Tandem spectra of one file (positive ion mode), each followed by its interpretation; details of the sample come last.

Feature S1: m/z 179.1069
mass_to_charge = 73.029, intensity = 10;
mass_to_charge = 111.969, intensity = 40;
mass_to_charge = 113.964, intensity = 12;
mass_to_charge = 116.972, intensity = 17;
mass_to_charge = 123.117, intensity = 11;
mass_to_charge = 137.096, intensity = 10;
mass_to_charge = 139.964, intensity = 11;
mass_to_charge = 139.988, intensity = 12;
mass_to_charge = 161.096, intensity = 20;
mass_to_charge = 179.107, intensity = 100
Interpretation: Likely formula C11H14O2 ([M+H]+, ion C11H15O2+). Retention time: 6.0 min.

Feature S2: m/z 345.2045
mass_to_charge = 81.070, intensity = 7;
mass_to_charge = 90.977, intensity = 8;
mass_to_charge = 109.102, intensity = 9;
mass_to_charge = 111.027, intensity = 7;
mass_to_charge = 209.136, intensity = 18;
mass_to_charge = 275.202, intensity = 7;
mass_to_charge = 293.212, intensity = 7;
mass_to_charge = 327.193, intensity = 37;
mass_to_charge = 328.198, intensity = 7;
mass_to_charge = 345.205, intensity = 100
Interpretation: Best ion formula, uncertain: C19H30NaO4+. Retention time: 4.2 min.
Annotated peaks: m/z 81.070 C6H9+ | m/z 109.102 C8H13+ | m/z 275.202 C18H27O2+ (CH3NaO2 lost) | m/z 293.212 C18H29O3+ (CHNaO lost) | m/z 327.193 C19H28NaO3+ (H2O lost) | m/z 345.205 C19H30NaO4+ (precursor)

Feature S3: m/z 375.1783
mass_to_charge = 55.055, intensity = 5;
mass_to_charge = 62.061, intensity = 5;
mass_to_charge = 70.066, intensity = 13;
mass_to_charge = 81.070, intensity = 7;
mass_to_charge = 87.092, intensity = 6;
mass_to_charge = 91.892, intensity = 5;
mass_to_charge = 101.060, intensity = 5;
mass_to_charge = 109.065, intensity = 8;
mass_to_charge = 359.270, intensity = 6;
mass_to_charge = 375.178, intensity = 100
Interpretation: By mass alone: 109.065 C7H9O+, 101.060 C5H9O2+, 87.092 C4H11N2+, 81.070 C6H9+, 70.066 C4H8N+, 62.061 C2H8NO+, 55.055 C4H7+. Commonly read as 70.066 (proline immonium), though other structures fit. Formula candidates: C17H23N6O4+ (score 0.08, explains 76%). Retention time: 3.9 min.

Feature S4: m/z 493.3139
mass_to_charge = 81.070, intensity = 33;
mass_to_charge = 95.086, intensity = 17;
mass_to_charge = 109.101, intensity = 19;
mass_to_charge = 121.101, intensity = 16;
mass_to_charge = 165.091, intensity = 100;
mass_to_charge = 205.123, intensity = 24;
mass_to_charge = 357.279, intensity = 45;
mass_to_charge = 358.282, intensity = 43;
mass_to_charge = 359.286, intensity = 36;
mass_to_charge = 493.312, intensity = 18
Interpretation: By mass alone: 121.101 C9H13+, 109.101 C8H13+, 95.086 C7H11+, 81.070 C6H9+. Retention time: 4.3 min.

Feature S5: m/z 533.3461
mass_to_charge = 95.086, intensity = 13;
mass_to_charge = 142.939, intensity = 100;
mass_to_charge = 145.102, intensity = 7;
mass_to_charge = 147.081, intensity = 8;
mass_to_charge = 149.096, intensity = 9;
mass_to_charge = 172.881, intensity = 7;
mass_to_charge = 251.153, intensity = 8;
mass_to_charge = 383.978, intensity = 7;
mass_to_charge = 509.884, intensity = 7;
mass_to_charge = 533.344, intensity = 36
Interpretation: Best ion formula, uncertain: C29H50NaO7+. Another ion of the same compound would help confirm this. Much of the strong signal is not assigned to this ion. Retention time: 3.8 min.

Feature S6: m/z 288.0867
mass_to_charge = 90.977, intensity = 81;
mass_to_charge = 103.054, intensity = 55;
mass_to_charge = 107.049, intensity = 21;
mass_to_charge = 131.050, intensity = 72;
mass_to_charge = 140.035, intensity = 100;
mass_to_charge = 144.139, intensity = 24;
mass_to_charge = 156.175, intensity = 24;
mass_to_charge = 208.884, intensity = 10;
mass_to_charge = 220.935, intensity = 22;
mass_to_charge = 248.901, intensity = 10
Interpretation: Likely formula C15H13NO5 ([M+H]+, ion C15H14NO5+). Retention time: 1.6 min.
Possible structures for C15H13NO5 [M+H]+ (probability): O=C(OC(Cc1ccccc1)C(=O)O)c1cccnc1O (in silico): 0.17 | O=C(O)c1ccc(=O)n(C(Cc2ccccc2)C(=O)O)c1: 0.05 | something else: 0.78
Annotated peaks: m/z 103.054 C8H7+ | m/z 107.049 C7H7O+ | m/z 131.050 C9H7O+ | m/z 140.035 C6H6NO3+

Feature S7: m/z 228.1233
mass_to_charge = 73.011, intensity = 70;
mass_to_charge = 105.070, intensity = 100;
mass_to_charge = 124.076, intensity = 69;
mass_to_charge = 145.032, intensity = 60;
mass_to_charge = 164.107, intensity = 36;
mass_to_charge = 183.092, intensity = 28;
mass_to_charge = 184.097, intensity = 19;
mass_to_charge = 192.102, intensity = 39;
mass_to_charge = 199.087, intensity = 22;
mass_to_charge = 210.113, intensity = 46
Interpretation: Likely formula C11H17NO4 ([M+H]+, ion C11H18NO4+). Retention time: 2.5 min.
Annotated peaks: m/z 105.070 C8H9+ | m/z 124.076 C7H10NO+ | m/z 164.107 C10H14NO+ (CH2O2 + H2O lost) | m/z 184.097 C9H14NO3+ (C2H4O lost) | m/z 192.102 C11H14NO2+ (2 H2O lost) | m/z 210.113 C11H16NO3+ (H2O lost)

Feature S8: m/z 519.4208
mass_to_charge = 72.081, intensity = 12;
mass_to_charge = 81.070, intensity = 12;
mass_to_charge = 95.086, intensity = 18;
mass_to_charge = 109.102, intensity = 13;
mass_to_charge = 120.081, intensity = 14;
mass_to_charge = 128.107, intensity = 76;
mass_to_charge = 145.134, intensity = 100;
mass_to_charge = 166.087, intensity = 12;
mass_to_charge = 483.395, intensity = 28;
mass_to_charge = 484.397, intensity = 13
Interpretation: By mass alone: 145.134 C7H17N2O+, 128.107 C7H14NO+, 120.081 C8H10N+, 109.102 C8H13+, 95.086 C7H11+, 81.070 C6H9+, 72.081 C4H10N+. Retention time: 4.6 min.

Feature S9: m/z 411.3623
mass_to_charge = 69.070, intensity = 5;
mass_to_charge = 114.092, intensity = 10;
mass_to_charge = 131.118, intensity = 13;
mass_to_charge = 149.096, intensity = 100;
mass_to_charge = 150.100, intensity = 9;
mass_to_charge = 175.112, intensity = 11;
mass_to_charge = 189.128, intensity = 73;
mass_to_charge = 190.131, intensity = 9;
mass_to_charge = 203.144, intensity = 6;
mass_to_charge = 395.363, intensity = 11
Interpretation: [M+H]+ of C29H46O; a weak lead is CC(C)=CCCC(C)CCCC(C)=CCCC1(C)CCc2cc(C)c(C)c(C)c2O1 or something close to it. Retention time: 5.2 min.
Possible structures (probability): CC(C)=CCCC(C)CCCC(C)=CCCC1(C)CCc2cc(C)c(C)c(C)c2O1 as [M+H]+: 0.09 | CC(C)=CCCC(C)CCCC(C)CCCC1(C)CCc2c(C)c(O)c(C)c(C)c2O1 as [M+H-H2O]+: 0.06 | CC(C)=CCCC(C)CCCC(C)=CCCC1(C)CCc2c(C)cc(C)c(C)c2O1 as [M+H]+ (in silico): 0.03 | something else: 0.82
Annotated peaks: m/z 69.070 C5H9+ | m/z 149.096 C10H13O+ | m/z 175.112 C12H15O+ | m/z 189.128 C13H17O+ | m/z 203.144 C14H19O+

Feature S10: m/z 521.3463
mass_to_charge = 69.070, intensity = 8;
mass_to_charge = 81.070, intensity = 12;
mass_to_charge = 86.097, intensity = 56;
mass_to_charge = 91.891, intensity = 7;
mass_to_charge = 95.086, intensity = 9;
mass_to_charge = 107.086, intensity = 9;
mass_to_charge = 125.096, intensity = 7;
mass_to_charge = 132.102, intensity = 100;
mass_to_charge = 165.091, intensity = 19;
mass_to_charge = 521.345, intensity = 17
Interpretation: By mass alone: 132.102 C6H14NO2+, 125.096 C8H13O+, 107.086 C8H11+, 95.086 C7H11+, 86.097 C5H12N+, 81.070 C6H9+, 69.070 C5H9+. Commonly read as 86.097 (leucine or isoleucine immonium), though other structures fit. Retention time: 4.7 min.

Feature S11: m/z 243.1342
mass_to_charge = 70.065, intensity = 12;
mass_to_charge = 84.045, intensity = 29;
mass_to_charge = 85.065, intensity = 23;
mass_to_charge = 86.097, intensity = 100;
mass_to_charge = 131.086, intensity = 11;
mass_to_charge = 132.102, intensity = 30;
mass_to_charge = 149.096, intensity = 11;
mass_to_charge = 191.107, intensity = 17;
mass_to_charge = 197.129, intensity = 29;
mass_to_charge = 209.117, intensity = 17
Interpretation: Likely formula C11H18N2O4 ([M+H]+, ion C11H19N2O4+). Retention time: 2.4 min.
Annotated peaks: m/z 70.065 C4H8N+ | m/z 84.045 C4H6NO+ | m/z 85.065 C5H9O+ | m/z 86.097 C5H12N+ | m/z 131.086 C10H11+ | m/z 132.102 C6H14NO2+ | m/z 149.096 C10H13O+ (CH6N2O3 lost) | m/z 197.129 C10H17N2O2+ (CH2O2 lost)

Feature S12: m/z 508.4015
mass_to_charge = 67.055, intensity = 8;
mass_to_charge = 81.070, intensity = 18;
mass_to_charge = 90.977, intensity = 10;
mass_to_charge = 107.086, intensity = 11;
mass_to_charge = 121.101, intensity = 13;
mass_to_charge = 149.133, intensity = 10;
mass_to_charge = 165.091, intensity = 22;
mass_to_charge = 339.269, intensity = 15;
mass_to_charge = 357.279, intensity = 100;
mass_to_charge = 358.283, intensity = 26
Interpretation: Likely formula C30H50O5 ([M+NH4]+, ion C30H54NO5+). Much of the strong signal is not assigned to this ion. Retention time: 6.7 min.

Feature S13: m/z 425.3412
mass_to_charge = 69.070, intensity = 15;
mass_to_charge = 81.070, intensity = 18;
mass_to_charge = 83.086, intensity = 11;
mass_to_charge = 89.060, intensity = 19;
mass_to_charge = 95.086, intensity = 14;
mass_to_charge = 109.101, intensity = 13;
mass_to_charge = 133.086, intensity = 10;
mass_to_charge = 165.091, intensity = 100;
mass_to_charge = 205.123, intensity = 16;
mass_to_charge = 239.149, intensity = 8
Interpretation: Tentatively alpha-Tocotrienol, CC(C)=CCCC(C)=CCCC(C)=CCCC1(C)CCc2c(C)c(O)c(C)c(C)c2O1 (C29H44O2, [M+H]+). Retention time: 6.7 min.
Possible structures for C29H44O2 [M+H]+ (probability): alpha-Tocotrienol, CC(C)=CCCC(C)=CCCC(C)=CCCC1(C)CCc2c(C)c(O)c(C)c(C)c2O1: 0.63 | C=CC(=C(C)CCC=C(C)CCCC(C)C)C1(C)CCc2c(C)c(O)c(C)c(C)c2O1: 0.03 | something else: 0.34
Annotated peaks: m/z 69.070 C5H9+ | m/z 81.070 C6H9+ | m/z 83.086 C6H11+ | m/z 95.086 C7H11+ | m/z 109.101 C8H13+ | m/z 165.091 C10H13O2+ | m/z 205.123 C13H17O2+

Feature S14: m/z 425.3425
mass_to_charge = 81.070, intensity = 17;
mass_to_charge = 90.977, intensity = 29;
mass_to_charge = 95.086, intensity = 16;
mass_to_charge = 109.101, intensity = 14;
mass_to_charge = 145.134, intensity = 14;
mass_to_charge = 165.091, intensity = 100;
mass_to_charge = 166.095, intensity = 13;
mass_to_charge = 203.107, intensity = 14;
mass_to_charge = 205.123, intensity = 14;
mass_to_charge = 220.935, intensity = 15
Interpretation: Likely formula C29H44O2 ([M+H]+, ion C29H45O2+). Retention time: 5.1 min.
Possible structures for C29H44O2 [M+H]+ (probability): alpha-Tocotrienol, CC(C)=CCCC(C)=CCCC(C)=CCCC1(C)CCc2c(C)c(O)c(C)c(C)c2O1: 0.48 | C=C(CCC=C(C)CCC=C(C)CCC=C(C)C)CCc1c(C)c(O)c(C)c(C)c1O: 0.11 | C=CC(=C(C)CCC=C(C)CCCC(C)C)C1(C)CCc2c(C)c(O)c(C)c(C)c2O1: 0.05 | something else: 0.36
Annotated peaks: m/z 81.070 C6H9+ | m/z 95.086 C7H11+ | m/z 109.101 C8H13+ | m/z 165.091 C10H13O2+ | m/z 203.107 C13H15O2+ | m/z 205.123 C13H17O2+

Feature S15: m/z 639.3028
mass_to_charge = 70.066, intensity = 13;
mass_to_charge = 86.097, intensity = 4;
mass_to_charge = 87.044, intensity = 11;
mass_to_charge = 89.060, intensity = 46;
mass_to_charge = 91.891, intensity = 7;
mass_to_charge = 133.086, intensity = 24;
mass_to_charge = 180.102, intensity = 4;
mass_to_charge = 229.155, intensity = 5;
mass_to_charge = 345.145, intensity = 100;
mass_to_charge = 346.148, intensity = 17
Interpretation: By mass alone: 133.086 C6H13O3+, 89.060 C4H9O2+, 87.044 C4H7O2+, 70.066 C4H8N+. Commonly read as 133.086 (polyethylene glycol unit), 89.060 (polyethylene glycol unit), though other structures fit. Retention time: 3.3 min.

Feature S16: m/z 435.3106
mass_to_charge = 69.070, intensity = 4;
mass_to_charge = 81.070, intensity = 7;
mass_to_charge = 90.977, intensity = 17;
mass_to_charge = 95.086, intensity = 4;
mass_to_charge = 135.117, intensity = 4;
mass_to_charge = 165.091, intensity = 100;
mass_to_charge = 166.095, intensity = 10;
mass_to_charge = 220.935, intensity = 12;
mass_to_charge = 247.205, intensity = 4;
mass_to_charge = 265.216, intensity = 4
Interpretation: Best ion formula, uncertain: C26H43O5+. Retention time: 5.4 min.
Annotated peaks: m/z 69.070 C5H9+ | m/z 81.070 C6H9+ | m/z 95.086 C7H11+ | m/z 135.117 C10H15+ | m/z 165.091 C10H13O2+ | m/z 265.216 C17H29O2+

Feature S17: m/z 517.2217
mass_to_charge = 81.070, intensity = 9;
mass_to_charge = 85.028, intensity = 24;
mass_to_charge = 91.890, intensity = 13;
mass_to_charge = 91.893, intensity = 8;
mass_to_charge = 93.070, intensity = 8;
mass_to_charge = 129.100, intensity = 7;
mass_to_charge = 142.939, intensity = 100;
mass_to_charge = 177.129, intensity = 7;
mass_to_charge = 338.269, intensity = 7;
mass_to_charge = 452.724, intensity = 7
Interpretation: By mass alone: 93.070 C7H9+, 85.028 C4H5O2+, 81.070 C6H9+. Retention time: 3.9 min.

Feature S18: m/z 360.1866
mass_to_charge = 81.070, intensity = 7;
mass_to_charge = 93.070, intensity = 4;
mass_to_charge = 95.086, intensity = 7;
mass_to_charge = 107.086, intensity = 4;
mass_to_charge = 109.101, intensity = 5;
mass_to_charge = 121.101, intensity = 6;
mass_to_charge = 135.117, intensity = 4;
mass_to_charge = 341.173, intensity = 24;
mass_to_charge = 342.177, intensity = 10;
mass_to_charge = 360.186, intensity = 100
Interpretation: Likely formula C19H28O5 ([M+Na]+, ion C19H28NaO5+). The selected precursor is its M+1 isotope peak. Retention time: 4.3 min.

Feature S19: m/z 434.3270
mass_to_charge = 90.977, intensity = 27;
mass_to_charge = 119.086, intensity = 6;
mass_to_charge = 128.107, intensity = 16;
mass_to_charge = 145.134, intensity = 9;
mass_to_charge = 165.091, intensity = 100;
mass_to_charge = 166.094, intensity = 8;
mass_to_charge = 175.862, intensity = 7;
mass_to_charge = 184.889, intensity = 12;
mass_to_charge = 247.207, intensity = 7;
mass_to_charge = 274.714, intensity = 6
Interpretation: Best ion formula, uncertain: C26H44NO4+. Retention time: 6.3 min.
Possible structures for C26H40O4 [M+NH4]+ (probability): CC(=CCCCCC(C)C(=O)O)CCCC1(C)CCc2c(C)c(O)c(C)c(C)c2O1: 0.29 | CC(C)=CCCC(C)=CCOCCOCC1(C)CCc2c(C)c(O)c(C)c(C)c2O1: 0.04 | something else: 0.67
Annotated peaks: m/z 119.086 C9H11+ | m/z 165.091 C10H13O2+ | m/z 247.207 C17H27O+

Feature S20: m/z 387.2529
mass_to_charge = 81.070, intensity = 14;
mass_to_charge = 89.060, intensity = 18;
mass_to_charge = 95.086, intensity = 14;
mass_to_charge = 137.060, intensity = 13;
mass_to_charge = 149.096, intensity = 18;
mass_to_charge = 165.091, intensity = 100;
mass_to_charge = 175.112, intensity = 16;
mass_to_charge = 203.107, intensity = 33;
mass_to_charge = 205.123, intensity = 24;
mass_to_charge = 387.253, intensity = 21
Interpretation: Likely formula C24H34O4 ([M+H]+, ion C24H35O4+). Retention time: 5.4 min.
Possible structures for C24H34O4 [M+H]+ (probability): 9'-Carboxy-alpha-tocotrienol, CC(=CCCC1(C)CCc2c(C)c(O)c(C)c(C)c2O1)CCC=C(C)C(=O)O: 0.49 | CC(=CCCC1(C)CCc2cc(O)cc(C)c2O1)CCC=C(C)CCC(=O)O: 0.07 | something else: 0.44
Annotated peaks: m/z 81.070 C6H9+ | m/z 95.086 C7H11+ | m/z 137.060 C8H9O2+ | m/z 149.096 C10H13O+ | m/z 165.091 C10H13O2+ | m/z 175.112 C12H15O+ | m/z 203.107 C13H15O2+ | m/z 205.123 C13H17O2+ | m/z 387.253 C24H35O4+ (precursor)

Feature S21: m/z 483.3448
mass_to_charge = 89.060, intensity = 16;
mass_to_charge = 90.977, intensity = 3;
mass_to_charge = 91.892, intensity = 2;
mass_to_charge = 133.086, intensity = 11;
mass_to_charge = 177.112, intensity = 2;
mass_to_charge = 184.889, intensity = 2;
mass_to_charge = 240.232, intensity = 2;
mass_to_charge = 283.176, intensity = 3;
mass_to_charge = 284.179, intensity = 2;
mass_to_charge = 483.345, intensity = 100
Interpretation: By mass alone: 133.086 C6H13O3+, 89.060 C4H9O2+. Commonly read as 133.086 (polyethylene glycol unit), 89.060 (polyethylene glycol unit), though other structures fit. Retention time: 7.0 min.

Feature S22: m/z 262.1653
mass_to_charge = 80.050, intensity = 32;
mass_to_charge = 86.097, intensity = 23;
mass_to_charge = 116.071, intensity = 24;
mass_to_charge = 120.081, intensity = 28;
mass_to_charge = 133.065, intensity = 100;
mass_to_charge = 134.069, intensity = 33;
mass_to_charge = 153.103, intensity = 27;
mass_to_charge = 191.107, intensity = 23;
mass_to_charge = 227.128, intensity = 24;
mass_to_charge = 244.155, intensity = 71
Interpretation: Best ion formula, uncertain: C12H24NO5+. Retention time: 2.6 min.
Annotated peaks: m/z 80.050 C5H6N+ | m/z 86.097 C5H12N+ | m/z 116.071 C5H10NO2+ | m/z 120.081 C8H10N+ | m/z 133.065 C9H9O+ | m/z 191.107 C12H15O2+ (H9NO3 lost) | m/z 227.128 C12H19O4+ (H2O + NH3 lost) | m/z 244.155 C12H22NO4+ (H2O lost)

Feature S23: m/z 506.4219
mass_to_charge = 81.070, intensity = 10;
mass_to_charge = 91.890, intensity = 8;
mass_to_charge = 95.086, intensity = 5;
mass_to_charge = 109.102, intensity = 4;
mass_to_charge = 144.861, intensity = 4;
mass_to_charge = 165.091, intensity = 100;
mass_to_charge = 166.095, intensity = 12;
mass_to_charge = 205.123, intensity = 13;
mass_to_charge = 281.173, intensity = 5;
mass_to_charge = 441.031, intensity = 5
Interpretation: By mass alone: 81.070 C6H9+. Formula candidates: C31H56NO4+ (score 0.48, explains 61%). Retention time: 6.2 min.

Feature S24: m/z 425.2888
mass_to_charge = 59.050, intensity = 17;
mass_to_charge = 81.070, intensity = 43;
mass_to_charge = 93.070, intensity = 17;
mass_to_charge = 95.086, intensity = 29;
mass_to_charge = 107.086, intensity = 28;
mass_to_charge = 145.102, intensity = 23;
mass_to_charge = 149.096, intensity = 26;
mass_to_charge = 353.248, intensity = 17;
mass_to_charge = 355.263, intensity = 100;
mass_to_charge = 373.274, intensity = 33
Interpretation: Likely formula C24H40O6 ([M+H]+, ion C24H41O6+). Retention time: 4.3 min.
Annotated peaks: m/z 59.050 C3H7O+ | m/z 81.070 C6H9+ | m/z 93.070 C7H9+ | m/z 95.086 C7H11+ | m/z 107.086 C8H11+ | m/z 145.102 C11H13+ | m/z 149.096 C10H13O+ | m/z 353.248 C24H33O2+ (H8O4 lost)

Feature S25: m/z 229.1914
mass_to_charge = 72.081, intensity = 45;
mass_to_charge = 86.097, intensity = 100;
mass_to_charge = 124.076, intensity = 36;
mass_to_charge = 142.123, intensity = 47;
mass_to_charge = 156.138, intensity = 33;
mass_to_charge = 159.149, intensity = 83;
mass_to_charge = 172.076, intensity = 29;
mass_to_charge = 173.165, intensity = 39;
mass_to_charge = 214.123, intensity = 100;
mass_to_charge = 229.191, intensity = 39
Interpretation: Best ion formula, uncertain: C12H25N2O2+. Retention time: 2.6 min.
Annotated peaks: m/z 72.081 C4H10N+ | m/z 86.097 C5H12N+ | m/z 124.076 C7H10NO+ | m/z 142.123 C8H16NO+ (C4H9NO lost) | m/z 156.138 C9H18NO+ (C3H7NO lost) | m/z 159.149 C8H19N2O+ (C4H6O lost) | m/z 173.165 C9H21N2O+ (C3H4O lost) | m/z 229.191 C12H25N2O2+ (precursor)

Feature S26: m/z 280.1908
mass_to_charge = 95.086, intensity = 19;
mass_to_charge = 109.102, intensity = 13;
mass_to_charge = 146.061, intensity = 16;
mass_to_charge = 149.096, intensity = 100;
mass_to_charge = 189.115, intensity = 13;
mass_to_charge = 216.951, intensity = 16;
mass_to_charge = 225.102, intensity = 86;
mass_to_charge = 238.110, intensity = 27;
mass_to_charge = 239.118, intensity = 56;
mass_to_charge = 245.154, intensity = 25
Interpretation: Best ion formula, uncertain: C16H26NO3+. Much of the strong signal is not assigned to this ion. Retention time: 4.4 min.

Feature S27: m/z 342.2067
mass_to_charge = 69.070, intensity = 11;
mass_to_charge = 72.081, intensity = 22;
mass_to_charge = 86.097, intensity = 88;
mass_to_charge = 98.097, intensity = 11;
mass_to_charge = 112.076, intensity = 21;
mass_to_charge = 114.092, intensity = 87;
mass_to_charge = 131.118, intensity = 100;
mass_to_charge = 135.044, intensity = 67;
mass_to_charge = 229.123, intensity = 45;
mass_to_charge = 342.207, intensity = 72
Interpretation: Composition C21H28NO3+; not identified further. Likely class: Benzodioxoles. Retention time: 5.5 min.
Annotated peaks: m/z 69.070 C5H9+ | m/z 72.081 C4H10N+ | m/z 86.097 C5H12N+ | m/z 98.097 C6H12N+ | m/z 112.076 C6H10NO+ | m/z 114.092 C6H12NO+ | m/z 135.044 C8H7O2+ | m/z 229.123 C15H17O2+ | m/z 342.207 C21H28NO3+ (precursor)

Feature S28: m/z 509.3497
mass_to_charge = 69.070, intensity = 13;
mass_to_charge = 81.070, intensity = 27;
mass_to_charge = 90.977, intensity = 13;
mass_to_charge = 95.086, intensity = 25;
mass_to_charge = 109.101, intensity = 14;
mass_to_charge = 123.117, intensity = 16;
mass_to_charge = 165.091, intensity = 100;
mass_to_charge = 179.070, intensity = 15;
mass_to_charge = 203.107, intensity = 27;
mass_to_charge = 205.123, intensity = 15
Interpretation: By mass alone: 123.117 C9H15+, 109.101 C8H13+, 95.086 C7H11+, 81.070 C6H9+, 69.070 C5H9+. Formula candidates: C29H49O7+ (score 0.28, explains 96%). Retention time: 4.4 min.

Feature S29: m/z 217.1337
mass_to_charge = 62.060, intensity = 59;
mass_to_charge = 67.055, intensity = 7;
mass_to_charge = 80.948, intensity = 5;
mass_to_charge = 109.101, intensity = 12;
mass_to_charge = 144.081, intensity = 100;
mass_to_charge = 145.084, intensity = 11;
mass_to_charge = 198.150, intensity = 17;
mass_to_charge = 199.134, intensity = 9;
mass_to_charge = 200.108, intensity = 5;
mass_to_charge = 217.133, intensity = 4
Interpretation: Likely formula C13H16N2O ([M+H]+, ion C13H17N2O+). Retention time: 3.4 min.
Annotated peaks: m/z 62.060 C2H8NO+ | m/z 67.055 C5H7+ | m/z 109.101 C8H13+ | m/z 144.081 C10H10N+ (C3H7NO lost) | m/z 200.108 C13H14NO+ (NH3 lost) | m/z 217.133 C13H17N2O+ (precursor)

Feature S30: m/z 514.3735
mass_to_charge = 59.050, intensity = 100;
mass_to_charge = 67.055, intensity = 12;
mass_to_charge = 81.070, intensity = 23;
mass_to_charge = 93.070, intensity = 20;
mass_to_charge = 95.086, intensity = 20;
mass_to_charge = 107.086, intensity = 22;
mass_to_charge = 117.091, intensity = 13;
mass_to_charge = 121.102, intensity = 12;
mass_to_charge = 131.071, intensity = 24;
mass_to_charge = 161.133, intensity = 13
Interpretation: Best ion formula, uncertain: C28H52NO7+. Retention time: 4.9 min.
Annotated peaks: m/z 59.050 C3H7O+ | m/z 67.055 C5H7+ | m/z 81.070 C6H9+ | m/z 93.070 C7H9+ | m/z 95.086 C7H11+ | m/z 107.086 C8H11+ | m/z 117.091 C6H13O2+ | m/z 121.102 C9H13+ | m/z 131.071 C6H11O3+ | m/z 161.133 C12H17+

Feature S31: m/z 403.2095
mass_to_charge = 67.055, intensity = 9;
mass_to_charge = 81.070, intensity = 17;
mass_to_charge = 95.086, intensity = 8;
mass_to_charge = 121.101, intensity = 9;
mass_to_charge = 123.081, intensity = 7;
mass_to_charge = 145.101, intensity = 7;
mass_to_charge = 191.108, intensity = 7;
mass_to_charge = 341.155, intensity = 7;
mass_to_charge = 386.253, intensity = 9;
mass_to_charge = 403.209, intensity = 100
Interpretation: Best ion formula, uncertain: C21H32NaO6+. Retention time: 4.0 min.
Annotated peaks: m/z 67.055 C5H7+ | m/z 81.070 C6H9+ | m/z 95.086 C7H11+ | m/z 121.101 C9H13+ | m/z 123.081 C8H11O+ | m/z 145.101 C11H13+ | m/z 191.108 C12H15O2+ | m/z 403.209 C21H32NaO6+ (precursor)

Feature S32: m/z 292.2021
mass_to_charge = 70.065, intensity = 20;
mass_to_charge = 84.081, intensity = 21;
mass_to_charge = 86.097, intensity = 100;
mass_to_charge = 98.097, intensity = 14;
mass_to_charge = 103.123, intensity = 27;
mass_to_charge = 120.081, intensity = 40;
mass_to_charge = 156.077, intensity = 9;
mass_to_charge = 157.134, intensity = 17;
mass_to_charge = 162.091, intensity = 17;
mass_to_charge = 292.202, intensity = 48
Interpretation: Likely formula C16H25N3O2 ([M+H]+, ion C16H26N3O2+). Likely class: Carboxylic acids and derivatives. Retention time: 2.1 min.
Possible structures for C16H25N3O2 [M+H]+ (probability): CC(=O)NC(Cc1ccccc1)C(=O)NCCCCCN (in silico): 0.22 | something else: 0.78
Annotated peaks: m/z 70.065 C4H8N+ | m/z 84.081 C5H10N+ | m/z 86.097 C5H12N+ | m/z 98.097 C6H12N+ | m/z 103.123 C5H15N2+ | m/z 120.081 C8H10N+ | m/z 156.077 C6H10N3O2+ | m/z 157.134 C8H17N2O+ | m/z 162.091 C10H12NO+ | m/z 292.202 C16H26N3O2+ (precursor)

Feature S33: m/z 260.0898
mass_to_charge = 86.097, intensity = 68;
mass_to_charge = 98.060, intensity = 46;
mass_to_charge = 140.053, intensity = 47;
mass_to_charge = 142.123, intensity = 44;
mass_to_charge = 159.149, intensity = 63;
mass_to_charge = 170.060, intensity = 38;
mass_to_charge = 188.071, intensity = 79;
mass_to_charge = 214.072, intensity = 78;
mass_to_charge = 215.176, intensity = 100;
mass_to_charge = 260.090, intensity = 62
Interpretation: Composition C12H15NNaO4+; not identified further. Another ion of the same compound would help confirm this. Retention time: 2.2 min.

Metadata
Source: Homo sapiens
Mass spectrometer: Q Exactive
Study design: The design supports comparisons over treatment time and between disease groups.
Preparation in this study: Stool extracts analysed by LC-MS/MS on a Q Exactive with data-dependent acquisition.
Time: week 2
Material: feces
Clinical group: Crohn's disease
Project: Untargeted Metabolomics Samples UCSD
